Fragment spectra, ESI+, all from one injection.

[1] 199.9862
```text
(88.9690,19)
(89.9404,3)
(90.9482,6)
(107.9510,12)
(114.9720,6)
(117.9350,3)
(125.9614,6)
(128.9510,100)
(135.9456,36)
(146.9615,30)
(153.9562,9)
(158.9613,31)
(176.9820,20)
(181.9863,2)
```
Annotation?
Likely inorganic or metal-containing ion. Retention 0.6 min.

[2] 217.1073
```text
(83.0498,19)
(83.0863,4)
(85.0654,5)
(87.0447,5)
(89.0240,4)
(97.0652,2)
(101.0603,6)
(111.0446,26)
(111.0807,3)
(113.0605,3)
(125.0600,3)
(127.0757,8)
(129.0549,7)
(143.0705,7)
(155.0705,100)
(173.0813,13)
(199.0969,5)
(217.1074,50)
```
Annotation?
C10H17O5+; most likely C10H16O5 as [M+H]+. No structure assigned. Retention 2.9 min.
Assigned peaks: 83.0498 C5H7O+; 83.0863 C6H11+; 85.0654 C5H9O+; 87.0447 C4H7O2+; 89.0240 C3H5O3+; 101.0603 C5H9O2+; 111.0446 C6H7O2+; 127.0757 C7H11O2+ (C3H6O3 lost); 129.0549 C6H9O3+ (C4H8O2 lost); 143.0705 C7H11O3+ (C3H6O2 lost); 155.0705 C8H11O3+ (C2H6O2 lost); 173.0813 C8H13O4+ (C2H4O lost); 199.0969 C10H15O4+ (H2O lost); 217.1074 C10H17O5+ (precursor)
Candidates, with the chance of each: Lactone G (AA-DEG), O=C1CCCCC(=O)OCCOCCO1 as [M+H]+ 0.30; bis(2-hydroxyethyl) hexanedioate, O=C(CCCCC(=O)OCCO)OCCO as [M+H-H2O]+ 0.14; not listed 0.56

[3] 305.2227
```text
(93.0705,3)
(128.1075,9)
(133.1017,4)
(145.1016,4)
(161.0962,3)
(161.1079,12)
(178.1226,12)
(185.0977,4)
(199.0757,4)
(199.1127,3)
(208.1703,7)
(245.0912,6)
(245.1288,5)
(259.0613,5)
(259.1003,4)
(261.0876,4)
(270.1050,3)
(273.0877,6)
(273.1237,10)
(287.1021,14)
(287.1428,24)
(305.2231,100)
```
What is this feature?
By mass alone: 161.1079 C10H13N2+, 145.1016 C11H13+, 133.1017 C10H13+, 93.0705 C7H9+. Retention 2.9 min.

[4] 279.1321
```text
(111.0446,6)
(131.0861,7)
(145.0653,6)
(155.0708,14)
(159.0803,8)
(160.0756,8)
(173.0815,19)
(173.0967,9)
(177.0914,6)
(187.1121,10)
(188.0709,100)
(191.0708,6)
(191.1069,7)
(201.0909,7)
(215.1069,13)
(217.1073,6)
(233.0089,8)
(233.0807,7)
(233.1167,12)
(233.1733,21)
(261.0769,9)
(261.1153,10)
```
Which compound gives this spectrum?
No confident match or formula. Retention 3.1 min.

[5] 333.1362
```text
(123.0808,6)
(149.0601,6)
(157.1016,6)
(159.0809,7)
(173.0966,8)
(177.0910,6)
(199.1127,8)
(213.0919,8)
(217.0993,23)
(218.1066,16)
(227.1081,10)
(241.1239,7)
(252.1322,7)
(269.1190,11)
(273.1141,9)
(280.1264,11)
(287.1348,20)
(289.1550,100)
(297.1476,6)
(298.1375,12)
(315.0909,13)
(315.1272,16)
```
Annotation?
Candidate ion formulas, none certain: C17H22N2O3P+ (71% of fragment height). If right, neutral C17H21N2O3P, [M+H]+. Mass differences fit H2O to 315.1272. By mass alone: 157.1016 C12H13+. Retention 3.2 min.

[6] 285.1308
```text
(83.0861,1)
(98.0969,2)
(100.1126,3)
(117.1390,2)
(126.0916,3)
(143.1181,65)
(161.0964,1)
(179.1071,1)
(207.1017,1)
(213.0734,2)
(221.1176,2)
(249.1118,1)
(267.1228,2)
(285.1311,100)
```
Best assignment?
No annotation. Retention 3.3 min.

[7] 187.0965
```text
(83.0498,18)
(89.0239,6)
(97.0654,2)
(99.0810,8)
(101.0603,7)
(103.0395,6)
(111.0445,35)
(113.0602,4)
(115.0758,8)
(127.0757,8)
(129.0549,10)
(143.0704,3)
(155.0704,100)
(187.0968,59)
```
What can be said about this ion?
C9H15O4+; most likely C9H14O4 as [M+H]+. No structure assigned. Retention 3.3 min.
Assigned peaks: 83.0498 C5H7O+; 89.0239 C3H5O3+ (C6H10O lost); 99.0810 C6H11O+ (C3H4O3 lost); 101.0603 C5H9O2+ (C4H6O2 lost); 103.0395 C4H7O3+ (C5H8O lost); 111.0445 C6H7O2+ (C3H8O2 lost); 113.0602 C6H9O2+ (C3H6O2 lost); 115.0758 C6H11O2+ (C3H4O2 lost); 127.0757 C7H11O2+ (C2H4O2 lost); 129.0549 C6H9O3+ (C3H6O lost); 155.0704 C8H11O3+ (CH4O lost); 187.0968 C9H15O4+ (precursor)

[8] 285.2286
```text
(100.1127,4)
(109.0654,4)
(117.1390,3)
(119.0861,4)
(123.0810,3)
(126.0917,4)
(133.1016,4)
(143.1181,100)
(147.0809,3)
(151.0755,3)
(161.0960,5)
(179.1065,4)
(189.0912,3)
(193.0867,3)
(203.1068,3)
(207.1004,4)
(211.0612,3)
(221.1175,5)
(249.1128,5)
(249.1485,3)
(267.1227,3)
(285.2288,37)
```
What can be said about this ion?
The ion at 143.1181 would be the monomer if this is a proton-bound dimer. Candidate ion formulas, none certain: C14H29N4O2+ (58% of fragment height). Retention 3.3 min.

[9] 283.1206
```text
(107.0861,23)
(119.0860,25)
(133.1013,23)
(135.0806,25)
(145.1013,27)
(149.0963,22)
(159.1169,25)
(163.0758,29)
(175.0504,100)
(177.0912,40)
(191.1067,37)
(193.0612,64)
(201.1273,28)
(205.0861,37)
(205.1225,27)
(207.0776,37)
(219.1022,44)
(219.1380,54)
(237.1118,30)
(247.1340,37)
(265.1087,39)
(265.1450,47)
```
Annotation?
By mass alone: 159.1169 C12H15+, 145.1013 C11H13+, 133.1013 C10H13+, 119.0860 C9H11+, 107.0861 C8H11+. Retention 3.4 min.

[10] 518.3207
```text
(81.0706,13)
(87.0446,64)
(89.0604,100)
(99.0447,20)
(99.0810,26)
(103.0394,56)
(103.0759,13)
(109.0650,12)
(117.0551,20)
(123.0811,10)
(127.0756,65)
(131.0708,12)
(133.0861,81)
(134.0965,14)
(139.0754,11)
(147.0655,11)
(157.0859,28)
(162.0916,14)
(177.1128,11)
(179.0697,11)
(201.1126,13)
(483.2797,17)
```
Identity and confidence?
C22H48NO12+; most likely C22H44O12 as [M+NH4]+. No structure assigned. Retention 3.4 min.
Assigned peaks: 81.0706 C6H9+; 87.0446 C4H7O2+; 89.0604 C4H9O2+; 99.0447 C5H7O2+; 99.0810 C6H11O+; 103.0394 C4H7O3+; 103.0759 C5H11O2+; 109.0650 C7H9O+; 117.0551 C5H9O3+; 123.0811 C8H11O+; 127.0756 C7H11O2+; 131.0708 C6H11O3+; 133.0861 C6H13O3+; 139.0754 C8H11O2+; 147.0655 C6H11O4+; 157.0859 C8H13O3+; 162.0916 C10H12NO+; 177.1128 C8H17O4+; 201.1126 C10H17O4+; 483.2797 C22H43O11+ (H2O + NH3 lost)

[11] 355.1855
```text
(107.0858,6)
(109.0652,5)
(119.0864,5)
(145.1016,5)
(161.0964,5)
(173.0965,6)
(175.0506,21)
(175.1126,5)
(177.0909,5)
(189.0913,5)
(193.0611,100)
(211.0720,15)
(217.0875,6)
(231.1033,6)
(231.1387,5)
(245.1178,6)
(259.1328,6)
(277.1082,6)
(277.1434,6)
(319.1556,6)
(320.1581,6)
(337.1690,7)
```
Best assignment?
Best ion formula, uncertain: C17H27N2O6+. Another ion of the same compound would help confirm this. Retention 3.8 min.
Assigned peaks: 107.0858 C8H11+; 109.0652 C7H9O+; 119.0864 C9H11+; 145.1016 C11H13+; 161.0964 C11H13O+; 173.0965 C12H13O+; 175.0506 C9H7N2O2+; 175.1126 C12H15O+; 177.0909 C11H13O2+; 189.0913 C12H13O2+; 193.0611 C9H9N2O3+; 211.0720 C9H11N2O4+; 231.1033 C14H15O3+; 231.1387 C15H19O2+; 245.1178 C15H17O3+; 259.1328 C16H19O3+ (CH8N2O3 lost); 277.1082 C15H17O5+ (C2H10N2O lost); 277.1434 C16H21O4+ (CH6N2O2 lost)

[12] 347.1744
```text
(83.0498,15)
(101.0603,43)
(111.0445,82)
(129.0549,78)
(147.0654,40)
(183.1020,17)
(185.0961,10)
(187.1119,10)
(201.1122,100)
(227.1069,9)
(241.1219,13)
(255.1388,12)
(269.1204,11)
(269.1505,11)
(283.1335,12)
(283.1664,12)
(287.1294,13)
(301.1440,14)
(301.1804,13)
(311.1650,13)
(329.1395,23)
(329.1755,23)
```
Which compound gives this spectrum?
By mass alone: 101.0603 C5H9O2+, 83.0498 C5H7O+. Retention 4.1 min.

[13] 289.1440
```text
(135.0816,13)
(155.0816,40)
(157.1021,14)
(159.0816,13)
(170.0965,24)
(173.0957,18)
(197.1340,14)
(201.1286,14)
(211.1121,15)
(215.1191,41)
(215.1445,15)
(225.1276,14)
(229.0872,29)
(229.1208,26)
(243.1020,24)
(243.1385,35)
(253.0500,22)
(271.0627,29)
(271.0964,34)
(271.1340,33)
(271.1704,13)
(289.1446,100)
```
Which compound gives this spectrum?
Ion formula C17H21O4+; adduct and structure open. Retention 4.1 min.
Assigned peaks: 135.0816 C9H11O+; 157.1021 C12H13+; 159.0816 C11H11O+; 197.1340 C15H17+ (C2H4O4 lost); 201.1286 C14H17O+ (C3H4O3 lost); 211.1121 C15H15O+ (C2H6O3 lost); 215.1445 C15H19O+ (C2H2O3 lost); 225.1276 C16H17O+ (CH2O2 + H2O lost); 229.0872 C14H13O3+ (C3H8O lost); 243.1020 C15H15O3+ (C2H6O lost); 243.1385 C16H19O2+ (CH2O2 lost); 271.1340 C17H19O3+ (H2O lost); 289.1446 C17H21O4+ (precursor)

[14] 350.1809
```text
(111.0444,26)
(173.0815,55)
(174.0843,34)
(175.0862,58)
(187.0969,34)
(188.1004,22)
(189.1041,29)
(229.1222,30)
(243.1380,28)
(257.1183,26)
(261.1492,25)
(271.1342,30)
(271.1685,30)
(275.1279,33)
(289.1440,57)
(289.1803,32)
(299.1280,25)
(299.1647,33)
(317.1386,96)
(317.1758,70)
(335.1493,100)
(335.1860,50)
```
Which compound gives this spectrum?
No confident match or formula. Retention 4.2 min.

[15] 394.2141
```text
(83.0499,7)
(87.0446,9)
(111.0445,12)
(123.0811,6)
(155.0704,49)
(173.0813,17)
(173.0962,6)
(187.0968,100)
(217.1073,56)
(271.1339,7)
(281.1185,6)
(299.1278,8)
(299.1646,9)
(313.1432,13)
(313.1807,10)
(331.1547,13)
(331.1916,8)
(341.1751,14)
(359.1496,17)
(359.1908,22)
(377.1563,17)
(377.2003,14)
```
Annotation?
By mass alone: 87.0446 C4H7O2+, 83.0499 C5H7O+. Retention 4.3 min.

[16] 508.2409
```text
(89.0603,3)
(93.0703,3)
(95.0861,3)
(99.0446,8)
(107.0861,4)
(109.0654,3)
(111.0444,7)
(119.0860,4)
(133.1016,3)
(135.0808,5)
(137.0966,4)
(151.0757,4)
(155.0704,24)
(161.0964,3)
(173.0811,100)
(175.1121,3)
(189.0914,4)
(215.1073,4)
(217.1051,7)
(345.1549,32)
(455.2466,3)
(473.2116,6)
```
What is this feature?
C22H38NO12+; most likely C22H34O12 as [M+NH4]+. No structure assigned. Retention 4.3 min.
Assigned peaks: 99.0446 C5H7O2+; 107.0861 C8H11+; 111.0444 C6H7O2+; 119.0860 C9H11+; 135.0808 C9H11O+; 155.0704 C8H11O3+; 173.0811 C8H13O4+; 345.1549 C16H25O8+
Candidates for C22H34O12 [M+NH4]+, with the chance of each: O=C(O)CCCCC(=O)OCCOC(=O)CCCCC(=O)OCCOC(=O)CCCCC(=O)O (in silico) 0.19; bis[2-[2-(4-oxobutanoyloxy)ethoxy]ethyl] hexanedioate, O=CCCC(=O)OCCOCCOC(=O)CCCCC(=O)OCCOCCOC(=O)CCC=O 0.03; not listed 0.78

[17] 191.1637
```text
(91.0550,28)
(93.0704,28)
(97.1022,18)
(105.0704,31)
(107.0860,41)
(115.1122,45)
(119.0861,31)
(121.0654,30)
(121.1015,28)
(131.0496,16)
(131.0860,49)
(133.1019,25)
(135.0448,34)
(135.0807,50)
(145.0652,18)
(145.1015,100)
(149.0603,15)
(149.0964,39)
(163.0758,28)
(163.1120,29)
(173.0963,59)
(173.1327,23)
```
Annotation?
C10H23O3+; most likely C10H22O3 as [M+H]+. No structure assigned. Retention 4.3 min.

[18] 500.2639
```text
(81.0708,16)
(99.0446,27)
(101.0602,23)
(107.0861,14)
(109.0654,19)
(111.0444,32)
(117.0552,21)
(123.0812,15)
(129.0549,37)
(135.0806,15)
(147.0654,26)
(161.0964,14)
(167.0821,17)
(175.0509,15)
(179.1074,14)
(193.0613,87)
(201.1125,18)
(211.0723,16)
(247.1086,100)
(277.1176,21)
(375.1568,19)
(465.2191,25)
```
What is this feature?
By mass alone: 123.0812 C8H11O+, 117.0552 C5H9O3+, 109.0654 C7H9O+, 107.0861 C8H11+, 99.0446 C5H7O2+, 81.0708 C6H9+. Retention 4.4 min.

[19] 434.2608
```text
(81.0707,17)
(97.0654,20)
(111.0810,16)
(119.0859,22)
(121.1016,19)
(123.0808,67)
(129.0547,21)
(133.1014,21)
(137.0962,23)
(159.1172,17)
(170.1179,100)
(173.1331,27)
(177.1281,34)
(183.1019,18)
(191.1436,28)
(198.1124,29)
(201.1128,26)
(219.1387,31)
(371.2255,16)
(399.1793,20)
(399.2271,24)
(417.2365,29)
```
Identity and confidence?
Mass differences fit NH3 to 417.2365, H2O + NH3 to 399.2271. By mass alone: 173.1331 C13H17+, 159.1172 C12H15+, 133.1014 C10H13+, 121.1016 C9H13+, 119.0859 C9H11+, 97.0654 C6H9O+, 81.0707 C6H9+. Retention 4.5 min.

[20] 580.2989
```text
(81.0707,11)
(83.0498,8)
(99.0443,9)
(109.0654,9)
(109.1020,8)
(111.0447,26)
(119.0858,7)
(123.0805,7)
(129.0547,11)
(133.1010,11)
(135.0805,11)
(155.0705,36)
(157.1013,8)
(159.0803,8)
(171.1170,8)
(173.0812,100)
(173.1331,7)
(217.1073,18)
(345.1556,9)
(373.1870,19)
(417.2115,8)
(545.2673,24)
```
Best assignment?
C26H46NO13+; most likely C26H42O13 as [M+NH4]+. No structure assigned. Retention 4.6 min.
Assigned peaks: 81.0707 C6H9+; 83.0498 C5H7O+; 99.0443 C5H7O2+; 109.0654 C7H9O+; 109.1020 C8H13+; 111.0447 C6H7O2+; 119.0858 C9H11+; 123.0805 C8H11O+; 129.0547 C6H9O3+; 133.1010 C10H13+; 135.0805 C9H11O+; 155.0705 C8H11O3+; 157.1013 C12H13+; 159.0803 C11H11O+; 171.1170 C13H15+; 173.0812 C8H13O4+; 173.1331 C13H17+; 217.1073 C10H17O5+; 345.1556 C16H25O8+; 373.1870 C18H29O8+

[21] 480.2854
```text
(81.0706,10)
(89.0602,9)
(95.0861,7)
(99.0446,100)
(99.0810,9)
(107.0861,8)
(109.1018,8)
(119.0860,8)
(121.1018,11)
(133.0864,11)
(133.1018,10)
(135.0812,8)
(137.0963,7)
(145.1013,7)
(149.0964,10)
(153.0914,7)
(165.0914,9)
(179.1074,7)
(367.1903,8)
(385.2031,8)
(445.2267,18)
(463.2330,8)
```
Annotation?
Candidate ion formulas, none certain: C28H38N3O4+ (89% of fragment height). By mass alone: 145.1013 C11H13+, 135.0812 C9H11O+, 133.1018 C10H13+, 121.1018 C9H13+, 119.0860 C9H11+, 109.1018 C8H13+, 107.0861 C8H11+, 99.0810 C6H11O+, 99.0446 C5H7O2+, 95.0861 C7H11+, 89.0602 C4H9O2+, 81.0706 C6H9+. Retention 4.7 min.

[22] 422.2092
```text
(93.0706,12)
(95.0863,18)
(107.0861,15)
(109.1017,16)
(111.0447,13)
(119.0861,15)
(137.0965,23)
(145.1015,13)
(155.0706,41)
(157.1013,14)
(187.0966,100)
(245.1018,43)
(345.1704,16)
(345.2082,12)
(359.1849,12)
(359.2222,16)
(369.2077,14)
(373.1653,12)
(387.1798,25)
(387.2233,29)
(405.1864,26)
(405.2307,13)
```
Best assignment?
By mass alone: 157.1013 C12H13+, 145.1015 C11H13+, 119.0861 C9H11+, 111.0447 C6H7O2+, 109.1017 C8H13+, 107.0861 C8H11+, 95.0863 C7H11+, 93.0706 C7H9+. Retention 4.9 min.

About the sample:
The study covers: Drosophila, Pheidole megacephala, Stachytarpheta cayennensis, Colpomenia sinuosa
Acquired on: Q Exactive
Sample metadata: material: seawater dissolved organic matter; extract: methanol (100%); latitude and longitude as deposited: 21.59 N, 157.96 W; method: C18 reverse phase, positive mode, Q Exactive
Study: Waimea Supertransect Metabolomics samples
